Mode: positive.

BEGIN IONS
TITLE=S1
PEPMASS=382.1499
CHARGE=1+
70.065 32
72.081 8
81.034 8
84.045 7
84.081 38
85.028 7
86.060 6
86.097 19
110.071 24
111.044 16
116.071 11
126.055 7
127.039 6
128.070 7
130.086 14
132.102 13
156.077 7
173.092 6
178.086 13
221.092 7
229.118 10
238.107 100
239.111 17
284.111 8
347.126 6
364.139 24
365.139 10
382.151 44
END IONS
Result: Neutral losses: H2O to 364.139. Low-mass fragments fit 132.102 C6H14NO2+, 130.086 C6H12NO2+, 116.071 C5H10NO2+, 111.044 C6H7O2+, 86.097 C5H12N+, 86.060 C4H8NO+, 85.028 C4H5O2+, 84.081 C5H10N+, 84.045 C4H6NO+, 72.081 C4H10N+, 70.065 C4H8N+. Commonly read as 86.097 (leucine or isoleucine immonium), 84.081 (lysine or pipecolate immonium), 70.065 (proline immonium), though other structures fit. Formula: undetermined. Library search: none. Retention time: 26 s.

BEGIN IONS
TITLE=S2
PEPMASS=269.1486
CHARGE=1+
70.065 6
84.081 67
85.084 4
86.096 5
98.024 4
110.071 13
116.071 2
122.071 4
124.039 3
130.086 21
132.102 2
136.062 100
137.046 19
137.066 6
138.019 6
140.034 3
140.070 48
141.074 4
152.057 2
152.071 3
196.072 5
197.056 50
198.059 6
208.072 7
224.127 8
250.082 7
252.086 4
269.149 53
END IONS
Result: Low-mass fragments fit 86.096 C5H12N+, 84.081 C5H10N+, 70.065 C4H8N+. Commonly read as 84.081 (lysine or pipecolate immonium), though other structures fit. Formula: undetermined. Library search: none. Retention time: 22 s.

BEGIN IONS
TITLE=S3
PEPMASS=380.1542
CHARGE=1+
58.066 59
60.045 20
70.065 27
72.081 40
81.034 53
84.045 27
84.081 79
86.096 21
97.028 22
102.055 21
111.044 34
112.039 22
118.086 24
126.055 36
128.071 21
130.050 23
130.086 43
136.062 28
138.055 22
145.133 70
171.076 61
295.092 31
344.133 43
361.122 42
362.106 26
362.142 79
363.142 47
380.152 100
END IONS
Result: Neutral losses: 2 H2O to 344.133. Low-mass fragments fit 171.076 C7H11N2O3+, 130.050 C5H8NO3+, 118.086 C5H12NO2+, 112.039 C5H6NO2+, 102.055 C4H8NO2+, 86.096 C5H12N+, 84.081 C5H10N+, 84.045 C4H6NO+, 81.034 C5H5O+, 72.081 C4H10N+, 70.065 C4H8N+, 60.045 C2H6NO+, 58.066 C3H8N+. Commonly read as 86.096 (leucine or isoleucine immonium), 84.081 (lysine or pipecolate immonium), 84.045 (glutamate or glutamine fragment), though other structures fit. Formula: undetermined. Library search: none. Retention time: 21 s.

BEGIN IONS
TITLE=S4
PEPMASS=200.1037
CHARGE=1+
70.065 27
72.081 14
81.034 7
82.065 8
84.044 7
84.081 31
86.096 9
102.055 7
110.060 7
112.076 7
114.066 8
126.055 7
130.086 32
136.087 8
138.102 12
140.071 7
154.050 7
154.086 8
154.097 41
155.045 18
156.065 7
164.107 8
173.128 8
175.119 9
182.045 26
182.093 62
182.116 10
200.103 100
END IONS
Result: Likely formula C8H13N3O3 ([M+H]+, ion C8H14N3O3+). Retention time: 23 s.
Fragment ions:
- 200.103 = C8H14N3O3+ (precursor)
- 182.093 = C8H12N3O2+ (loss of H2O)
- 156.065 = C7H10NO3+ (loss of CH4N2)
- 155.045 = C6H7N2O3+ (loss of C2H7N)
- 154.097 = C7H12N3O+ (loss of CH2O2)
- 154.050 = C7H8NO3+ (loss of CH6N2)
- 140.071 = C7H10NO2+ (loss of CH4N2O)
- 138.102 = C7H12N3+ (loss of CH2O3)
- 136.087 = C7H10N3+ (loss of CH2O2 + H2O)
- 130.086 = C6H12NO2+ (loss of C2H2N2O)
- 126.055 = C6H8NO2+ (loss of C2H6N2O)
- 114.066 = C4H8N3O+ (loss of C4H6O2)
- 112.076 = C6H10NO+ (loss of C2H4N2O2)
- 110.060 = C6H8NO+ (loss of C2H6N2O2)
- 102.055 = C4H8NO2+ (loss of C4H6N2O)
- 86.096 = C5H12N+
- 84.081 = C5H10N+
- 84.044 = C4H6NO+
- 82.065 = C5H8N+
- 81.034 = C5H5O+
- 72.081 = C4H10N+
- 70.065 = C4H8N+

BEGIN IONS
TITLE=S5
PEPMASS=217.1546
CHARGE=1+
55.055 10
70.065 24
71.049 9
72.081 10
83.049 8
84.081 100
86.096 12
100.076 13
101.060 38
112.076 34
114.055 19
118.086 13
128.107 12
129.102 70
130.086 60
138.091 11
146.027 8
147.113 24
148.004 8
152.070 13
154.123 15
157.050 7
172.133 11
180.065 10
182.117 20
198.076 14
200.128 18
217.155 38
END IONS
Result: Tentatively Lys-C4:0, CCCC(=O)NC(CCCCN)C(=O)O or a related isomer (C10H20N2O3, [M+H]+). Class: Carboxylic acids and derivatives. Retention time: 26 s.
Fragment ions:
- 217.155 = C10H21N2O3+ (precursor)
- 200.128 = C10H18NO3+ (loss of NH3)
- 182.117 = C10H16NO2+ (loss of H2O + NH3)
- 172.133 = C9H18NO2+ (loss of CH3NO)
- 154.123 = C9H16NO+ (loss of CH5NO2)
- 147.113 = C6H15N2O2+ (loss of C4H6O)
- 138.091 = C8H12NO+ (loss of C2H9NO2)
- 130.086 = C6H12NO2+ (loss of C4H9NO)
- 129.102 = C6H13N2O+ (loss of C4H8O2)
- 128.107 = C7H14NO+ (loss of C3H7NO2)
- 118.086 = C5H12NO2+ (loss of C5H9NO)
- 114.055 = C5H8NO2+
- 112.076 = C6H10NO+
- 101.060 = C5H9O2+
- 100.076 = C5H10NO+
- 86.096 = C5H12N+
- 84.081 = C5H10N+
- 83.049 = C5H7O+
- 72.081 = C4H10N+
- 71.049 = C4H7O+
- 70.065 = C4H8N+
- 55.055 = C4H7+

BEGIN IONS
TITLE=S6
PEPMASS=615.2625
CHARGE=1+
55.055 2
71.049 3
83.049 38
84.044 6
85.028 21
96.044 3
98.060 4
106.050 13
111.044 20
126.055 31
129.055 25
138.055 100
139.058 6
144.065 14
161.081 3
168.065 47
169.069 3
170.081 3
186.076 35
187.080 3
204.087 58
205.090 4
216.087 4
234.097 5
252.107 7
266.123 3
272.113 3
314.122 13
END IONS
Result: Low-mass fragments fit 144.065 C6H10NO3+, 106.050 C3H8NO3+, 85.028 C4H5O2+, 84.044 C4H6NO+. Formula: undetermined. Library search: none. Retention time: 24 s.

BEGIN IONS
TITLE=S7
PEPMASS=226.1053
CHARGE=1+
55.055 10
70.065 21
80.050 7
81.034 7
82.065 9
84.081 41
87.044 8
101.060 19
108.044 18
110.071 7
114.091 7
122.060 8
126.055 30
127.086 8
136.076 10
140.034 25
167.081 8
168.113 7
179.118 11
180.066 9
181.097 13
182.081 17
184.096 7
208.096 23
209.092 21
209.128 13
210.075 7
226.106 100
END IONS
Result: Likely formula C11H15NO4 ([M+H]+, ion C11H16NO4+). Retention time: 26 s.
Fragment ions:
- 226.106 = C11H16NO4+ (precursor)
- 210.075 = C10H12NO4+ (loss of CH4)
- 208.096 = C11H14NO3+ (loss of H2O)
- 184.096 = C9H14NO3+ (loss of C2H2O)
- 182.081 = C9H12NO3+ (loss of C2H4O)
- 180.066 = C9H10NO3+ (loss of C2H6O)
- 140.034 = C6H6NO3+ (loss of C5H10O)
- 136.076 = C8H10NO+ (loss of C3H6O3)
- 126.055 = C6H8NO2+
- 122.060 = C7H8NO+
- 114.091 = C6H12NO+
- 108.044 = C6H6NO+
- 101.060 = C5H9O2+
- 87.044 = C4H7O2+
- 84.081 = C5H10N+
- 82.065 = C5H8N+
- 81.034 = C5H5O+
- 80.050 = C5H6N+
- 70.065 = C4H8N+
- 55.055 = C4H7+

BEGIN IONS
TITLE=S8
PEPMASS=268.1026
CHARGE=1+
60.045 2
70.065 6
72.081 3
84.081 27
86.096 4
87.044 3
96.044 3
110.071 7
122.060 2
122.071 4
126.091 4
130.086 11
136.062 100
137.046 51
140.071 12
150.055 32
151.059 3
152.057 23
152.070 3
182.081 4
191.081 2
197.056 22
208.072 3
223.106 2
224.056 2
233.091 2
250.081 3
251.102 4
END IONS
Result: Likely Adenosine, Nc1ncnc2c1ncn2C1OC(CO)C(O)C1O (C10H13N5O4, [M+H]+). Retention time: 25 s.
Fragment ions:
- 197.056 = C8H9N2O4+ (loss of C2H5N3)
- 152.057 = C5H6N5O+
- 150.055 = C8H8NO2+
- 140.071 = C7H10NO2+
- 137.046 = C5H5N4O+
- 136.062 = C5H6N5+ protonated adenine
- 130.086 = C6H12NO2+
- 110.071 = C5H8N3+
- 84.081 = C5H10N+
- 70.065 = C4H8N+
Candidates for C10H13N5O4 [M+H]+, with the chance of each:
- Adenosine, Nc1ncnc2c1ncn2C1OC(CO)C(O)C1O: 0.70
- not listed: 0.30

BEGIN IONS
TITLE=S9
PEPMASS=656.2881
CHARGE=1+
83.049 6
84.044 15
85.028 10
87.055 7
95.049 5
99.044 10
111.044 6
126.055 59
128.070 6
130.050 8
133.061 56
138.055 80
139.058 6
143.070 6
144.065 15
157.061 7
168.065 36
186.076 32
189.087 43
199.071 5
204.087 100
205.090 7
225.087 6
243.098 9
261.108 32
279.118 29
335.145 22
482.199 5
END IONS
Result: Low-mass fragments fit 144.065 C6H10NO3+, 143.070 C7H11O3+, 130.050 C5H8NO3+, 87.055 C3H7N2O+, 85.028 C4H5O2+, 84.044 C4H6NO+. Formula: undetermined. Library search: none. Retention time: 21 s.

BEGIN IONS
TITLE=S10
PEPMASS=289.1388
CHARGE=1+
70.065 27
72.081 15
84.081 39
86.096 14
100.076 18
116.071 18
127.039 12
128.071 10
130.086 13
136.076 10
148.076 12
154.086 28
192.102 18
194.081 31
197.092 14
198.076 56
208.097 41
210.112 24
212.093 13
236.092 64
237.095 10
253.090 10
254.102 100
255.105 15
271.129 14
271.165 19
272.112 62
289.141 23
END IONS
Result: Likely formula C12H20N2O6 ([M+H]+, ion C12H21N2O6+). Retention time: 24 s.
Fragment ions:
- 289.141 = C12H21N2O6+ (precursor)
- 272.112 = C12H18NO6+ (loss of NH3)
- 271.129 = C12H19N2O5+ (loss of H2O)
- 254.102 = C12H16NO5+ (loss of H2O + NH3)
- 236.092 = C12H14NO4+ (loss of 2 H2O + NH3)
- 212.093 = C10H14NO4+ (loss of C2H7NO2)
- 210.112 = C11H16NO3+ (loss of CH5NO3)
- 208.097 = C11H14NO3+ (loss of CH7NO3)
- 198.076 = C9H12NO4+ (loss of C3H9NO2)
- 197.092 = C9H13N2O3+ (loss of C3H8O3)
- 194.081 = C10H12NO3+ (loss of C2H9NO3)
- 192.102 = C11H14NO2+ (loss of CH7NO4)
- 154.086 = C8H12NO2+
- 148.076 = C9H10NO+
- 136.076 = C8H10NO+
- 130.086 = C6H12NO2+
- 128.071 = C6H10NO2+
- 127.039 = C6H7O3+
- 116.071 = C5H10NO2+
- 100.076 = C5H10NO+
- 86.096 = C5H12N+
- 84.081 = C5H10N+
- 72.081 = C4H10N+
- 70.065 = C4H8N+

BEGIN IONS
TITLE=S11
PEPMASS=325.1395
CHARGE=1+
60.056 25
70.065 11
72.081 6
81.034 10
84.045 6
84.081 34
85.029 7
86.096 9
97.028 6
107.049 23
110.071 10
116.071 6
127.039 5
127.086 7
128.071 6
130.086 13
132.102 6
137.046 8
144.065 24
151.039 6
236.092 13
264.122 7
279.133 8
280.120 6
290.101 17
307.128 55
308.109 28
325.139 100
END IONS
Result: Likely formula C15H20N2O6 ([M+H]+, ion C15H21N2O6+). Retention time: 23 s.
Fragment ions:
- 325.139 = C15H21N2O6+ (precursor)
- 307.128 = C15H19N2O5+ (loss of H2O)
- 290.101 = C15H16NO5+ (loss of H2O + NH3)
- 279.133 = C14H19N2O4+ (loss of CH2O2)
- 264.122 = C14H18NO4+ (loss of CH3NO2)
- 236.092 = C12H14NO4+ (loss of C3H7NO2)
- 151.039 = C8H7O3+
- 144.065 = C6H10NO3+
- 132.102 = C6H14NO2+
- 130.086 = C6H12NO2+
- 128.071 = C6H10NO2+
- 127.086 = C6H11N2O+
- 127.039 = C6H7O3+
- 116.071 = C5H10NO2+
- 107.049 = C7H7O+
- 97.028 = C5H5O2+
- 86.096 = C5H12N+
- 85.029 = C4H5O2+
- 84.081 = C5H10N+
- 84.045 = C4H6NO+
- 81.034 = C5H5O+
- 72.081 = C4H10N+
- 70.065 = C4H8N+
Candidates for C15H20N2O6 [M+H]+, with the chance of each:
- NCCCCC(NC(=O)C(=O)Cc1ccc(O)c(O)c1)C(=O)O (in silico): 0.10
- not listed: 0.90

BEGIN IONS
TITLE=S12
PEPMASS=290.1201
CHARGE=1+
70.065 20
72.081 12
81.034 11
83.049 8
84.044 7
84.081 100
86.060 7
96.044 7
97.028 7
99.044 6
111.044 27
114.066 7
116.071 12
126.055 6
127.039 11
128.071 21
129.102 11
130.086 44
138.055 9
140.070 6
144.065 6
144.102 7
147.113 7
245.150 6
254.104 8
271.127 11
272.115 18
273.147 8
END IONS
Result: Low-mass fragments fit 116.071 C5H10NO2+, 86.060 C4H8NO+, 84.081 C5H10N+, 84.044 C4H6NO+, 83.049 C5H7O+, 81.034 C5H5O+, 72.081 C4H10N+, 70.065 C4H8N+. Commonly read as 84.081 (lysine or pipecolate immonium), 70.065 (proline immonium), though other structures fit. Formula candidates: C16H20NO2S+ 0.23; C10H21NNaO7+ 0.10. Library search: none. Retention time: 21 s.

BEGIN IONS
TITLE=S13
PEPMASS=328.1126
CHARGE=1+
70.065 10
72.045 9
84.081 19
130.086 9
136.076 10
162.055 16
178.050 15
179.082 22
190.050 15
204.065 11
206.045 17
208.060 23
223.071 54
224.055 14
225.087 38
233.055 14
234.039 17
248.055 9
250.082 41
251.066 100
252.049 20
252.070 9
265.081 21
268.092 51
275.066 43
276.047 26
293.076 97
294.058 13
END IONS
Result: Likely metal adduct ion. Retention time: 22 s.

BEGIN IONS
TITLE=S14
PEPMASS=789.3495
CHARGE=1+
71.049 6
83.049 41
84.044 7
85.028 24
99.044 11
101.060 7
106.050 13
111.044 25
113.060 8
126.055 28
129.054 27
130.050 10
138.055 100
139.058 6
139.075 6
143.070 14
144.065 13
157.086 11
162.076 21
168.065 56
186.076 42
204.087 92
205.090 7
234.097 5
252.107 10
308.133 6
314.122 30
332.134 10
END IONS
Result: Low-mass fragments fit 144.065 C6H10NO3+, 130.050 C5H8NO3+, 106.050 C3H8NO3+, 85.028 C4H5O2+, 84.044 C4H6NO+, 71.049 C4H7O+. Formula: undetermined. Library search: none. Retention time: 24 s.

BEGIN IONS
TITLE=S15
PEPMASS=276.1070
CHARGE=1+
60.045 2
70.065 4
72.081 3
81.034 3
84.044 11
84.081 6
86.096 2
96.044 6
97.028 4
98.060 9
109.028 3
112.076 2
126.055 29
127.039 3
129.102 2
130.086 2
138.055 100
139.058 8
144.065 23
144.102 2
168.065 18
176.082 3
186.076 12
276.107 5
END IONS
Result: Likely N-Acetylmuramic Acid, CC(=O)NC1C(O)OC(CO)C(O)C1OC(C)C(=O)O (C11H19NO8, [M+H-H2O]+). Retention time: 24 s.
Fragment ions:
- 276.107 = C11H18NO7+ (precursor)
- 186.076 = C8H12NO4+ (loss of C3H6O3)
- 168.065 = C8H10NO3+
- 144.065 = C6H10NO3+
- 138.055 = C7H8NO2+
- 126.055 = C6H8NO2+
- 98.060 = C5H8NO+
- 96.044 = C5H6NO+
- 84.081 = C5H10N+
- 84.044 = C4H6NO+
Candidates, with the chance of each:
- N-Acetylmuramic Acid, CC(=O)NC1C(O)OC(CO)C(O)C1OC(C)C(=O)O as [M+H-H2O]+: 0.75
- CC(O)=NC1C2OCC(O2)C(O)C1OC(C)C(=O)O as [M+H]+: 0.13
- not listed: 0.12

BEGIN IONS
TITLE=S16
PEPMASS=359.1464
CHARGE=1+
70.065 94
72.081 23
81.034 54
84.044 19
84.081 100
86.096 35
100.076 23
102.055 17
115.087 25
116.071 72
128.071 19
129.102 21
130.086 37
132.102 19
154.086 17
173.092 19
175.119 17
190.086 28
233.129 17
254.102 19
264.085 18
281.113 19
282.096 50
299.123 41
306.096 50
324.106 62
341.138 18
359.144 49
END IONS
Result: Low-mass fragments fit 116.071 C5H10NO2+, 115.087 C5H11N2O+, 102.055 C4H8NO2+, 86.096 C5H12N+, 84.081 C5H10N+, 84.044 C4H6NO+, 81.034 C5H5O+, 72.081 C4H10N+, 70.065 C4H8N+. Commonly read as 86.096 (leucine or isoleucine immonium), 84.081 (lysine or pipecolate immonium), 84.044 (glutamate or glutamine fragment), though other structures fit. Formula candidates: C15H23N2O8+ 0.29. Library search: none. Retention time: 23 s.

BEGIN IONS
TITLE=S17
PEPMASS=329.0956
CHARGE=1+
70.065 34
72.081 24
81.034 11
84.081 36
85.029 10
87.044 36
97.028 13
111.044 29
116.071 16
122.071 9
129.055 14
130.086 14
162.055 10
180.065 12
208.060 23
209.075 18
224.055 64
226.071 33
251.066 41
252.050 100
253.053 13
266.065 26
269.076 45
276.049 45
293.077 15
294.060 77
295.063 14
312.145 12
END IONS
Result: Ion formula probably C13H17N2O8+. Retention time: 24 s.
Fragment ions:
- 294.060 = C13H12NO7+ (loss of H2O + NH3)
- 293.077 = C13H13N2O6+ (loss of 2 H2O)
- 276.049 = C13H10NO6+ (loss of 2 H2O + NH3)
- 269.076 = C11H13N2O6+ (loss of C2H4O2)
- 266.065 = C12H12NO6+ (loss of CH5NO2)
- 252.050 = C11H10NO6+ (loss of C2H7NO2)
- 251.066 = C11H11N2O5+ (loss of C2H6O3)
- 226.071 = C10H12NO5+
- 224.055 = C10H10NO5+
- 208.060 = C10H10NO4+
- 180.065 = C9H10NO3+
- 162.055 = C9H8NO2+
- 130.086 = C6H12NO2+
- 129.055 = C6H9O3+
- 116.071 = C5H10NO2+
- 111.044 = C6H7O2+
- 97.028 = C5H5O2+
- 87.044 = C4H7O2+
- 85.029 = C4H5O2+
- 84.081 = C5H10N+
- 81.034 = C5H5O+
- 72.081 = C4H10N+
- 70.065 = C4H8N+

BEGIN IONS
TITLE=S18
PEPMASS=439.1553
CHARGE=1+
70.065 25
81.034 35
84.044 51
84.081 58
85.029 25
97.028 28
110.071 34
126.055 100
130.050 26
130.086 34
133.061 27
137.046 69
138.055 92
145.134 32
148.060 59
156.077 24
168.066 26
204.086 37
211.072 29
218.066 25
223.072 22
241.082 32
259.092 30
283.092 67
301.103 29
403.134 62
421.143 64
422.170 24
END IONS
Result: Ion formula probably C16H27N2O12+. Retention time: 21 s.
Fragment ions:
- 421.143 = C16H25N2O11+ (loss of H2O)
- 403.134 = C16H23N2O10+ (loss of 2 H2O)
- 301.103 = C12H17N2O7+
- 259.092 = C10H15N2O6+
- 241.082 = C10H13N2O5+
- 223.072 = C10H11N2O4+
- 218.066 = C8H12NO6+
- 211.072 = C9H11N2O4+
- 204.086 = C8H14NO5+
- 168.066 = C8H10NO3+
- 148.060 = C5H10NO4+
- 145.134 = C7H17N2O+
- 138.055 = C7H8NO2+
- 133.061 = C4H9N2O3+
- 130.086 = C6H12NO2+
- 130.050 = C5H8NO3+
- 126.055 = C6H8NO2+
- 97.028 = C5H5O2+
- 85.029 = C4H5O2+
- 84.081 = C5H10N+
- 84.044 = C4H6NO+
- 81.034 = C5H5O+
- 70.065 = C4H8N+

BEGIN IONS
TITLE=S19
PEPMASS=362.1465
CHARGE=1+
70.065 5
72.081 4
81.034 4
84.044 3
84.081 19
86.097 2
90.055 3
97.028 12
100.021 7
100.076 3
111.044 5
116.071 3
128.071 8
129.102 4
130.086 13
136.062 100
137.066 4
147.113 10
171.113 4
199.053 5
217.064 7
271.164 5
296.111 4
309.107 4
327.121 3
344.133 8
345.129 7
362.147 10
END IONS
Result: Low-mass fragments fit 147.113 C6H15N2O2+, 84.081 C5H10N+. Commonly read as 84.081 (lysine or pipecolate immonium), though other structures fit. Formula candidates: C16H20N5O5+ 0.19. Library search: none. Retention time: 22 s.

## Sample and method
Species: Mus musculus
Instrument: Q Exactive
Study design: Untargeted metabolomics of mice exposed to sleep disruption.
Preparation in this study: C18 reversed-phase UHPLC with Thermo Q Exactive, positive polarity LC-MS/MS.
Sample: method: C18 reversed-phase UHPLC, positive mode, Q Exactive; treatment: sleep disruption (group not specified); strain: C57BL/6N
Dataset: ONR MouseStudy
Keywords: Sleep disruption
